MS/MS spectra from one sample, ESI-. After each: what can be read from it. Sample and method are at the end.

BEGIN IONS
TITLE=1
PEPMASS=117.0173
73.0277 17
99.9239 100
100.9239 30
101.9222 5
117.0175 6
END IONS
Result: Reads as inorganic or metal-containing ion. (p = 0.80) The spectrum may be mixed. It comes off at 12.3 min. Collision energy 30.

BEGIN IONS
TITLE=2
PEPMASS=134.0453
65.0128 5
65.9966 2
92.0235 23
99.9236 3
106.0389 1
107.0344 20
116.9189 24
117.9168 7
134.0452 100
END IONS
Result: Mass differences fit HCN to 107.0344. It comes off at 12.3 min. Collision energy 30.

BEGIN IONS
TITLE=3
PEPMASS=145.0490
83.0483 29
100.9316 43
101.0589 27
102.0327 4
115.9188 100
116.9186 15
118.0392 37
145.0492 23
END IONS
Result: Reads as inorganic or metal-containing ion. (p = 0.80) The spectrum may be mixed. It comes off at 12.4 min. Collision energy 30.

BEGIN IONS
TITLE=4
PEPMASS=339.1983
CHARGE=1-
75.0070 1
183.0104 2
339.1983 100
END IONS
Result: Ion C19H31O3S-, likely [M-H]- of C19H32O3S; structure open. This scan alone may not settle the call. (p = 0.73). It comes off at 12.4 min. Collision energy 30.
Chance of each structure for C19H32O3S [M-H]-: 4-tridecylbenzenesulfonic acid, CCCCCCCCCCCCCc1ccc(S(=O)(=O)O)cc1 (9%); 4-tridecan-3-ylbenzenesulfonic acid, CCCCCCCCCCC(CC)c1ccc(S(=O)(=O)O)cc1 (4%); something else (87%)
Annotated peaks: 183.0104 = C8H7O3S-; 339.1983 = C19H31O3S- (precursor)

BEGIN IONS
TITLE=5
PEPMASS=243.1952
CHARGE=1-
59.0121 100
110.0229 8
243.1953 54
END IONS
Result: Tentative composition C14H27O3-. Possibly formed in the source. Some main peaks are unassigned, so the spectrum may be mixed. It comes off at 12.4 min. Collision energy 30.

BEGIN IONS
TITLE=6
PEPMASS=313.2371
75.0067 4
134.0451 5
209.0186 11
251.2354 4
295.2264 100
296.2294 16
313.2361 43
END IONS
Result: A weak lead: FA 18:1;O2, C18H34O4, [M-H]-. (p = 0.64). It comes off at 12.4 min. Collision energy 30.
Annotated peaks: 251.2354 = C17H31O-; 295.2264 = C18H31O3-; 313.2361 = C18H33O4- (precursor)

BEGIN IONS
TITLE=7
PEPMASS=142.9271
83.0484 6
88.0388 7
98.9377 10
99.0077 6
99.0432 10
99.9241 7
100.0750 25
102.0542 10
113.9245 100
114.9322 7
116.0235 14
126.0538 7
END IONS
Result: Mass differences fit CO2 to 98.9377. It comes off at 12.4 min. Collision energy 30.

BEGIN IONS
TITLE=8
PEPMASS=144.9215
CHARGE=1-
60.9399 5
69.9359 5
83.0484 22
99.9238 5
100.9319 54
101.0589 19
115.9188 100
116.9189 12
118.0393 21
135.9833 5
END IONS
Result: Reads as inorganic or metal-containing ion. (p = 0.80). It comes off at 12.4 min. Collision energy 30.

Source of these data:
Organism or sample type: Homo sapiens
Time: 72 h pyruvate deprivation
Genotype: SIRT3 knockdown (shSIRT3)
Method: negative mode, HSS T3 reversed phase
Strain: RKO
Treatment: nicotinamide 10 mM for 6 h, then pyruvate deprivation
Material: colorectal cancer cells
Data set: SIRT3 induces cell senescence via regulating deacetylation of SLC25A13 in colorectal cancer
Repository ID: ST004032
